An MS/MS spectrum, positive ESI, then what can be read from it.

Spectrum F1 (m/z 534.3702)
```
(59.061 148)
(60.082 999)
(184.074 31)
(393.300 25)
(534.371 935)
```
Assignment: Fragments with one fitting formula: 60.082 C3H10N+, 59.061 C2H7N2+. Eluted at 11.6 min.

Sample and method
Sample origin: Mus musculus
MS platform: Q Exactive
Preparation in this study: Mouse whole brain chloroform lipid extract diluted 3x; reverse phase LC, Q Exactive, positive electrospray, MS/MS with inclusion list at several collision energies.
Method: reverse phase LC, Q Exactive, positive mode
Extract: chloroform lipid extract, 3x diluted
Genotype: wild type
Material: whole brain
Data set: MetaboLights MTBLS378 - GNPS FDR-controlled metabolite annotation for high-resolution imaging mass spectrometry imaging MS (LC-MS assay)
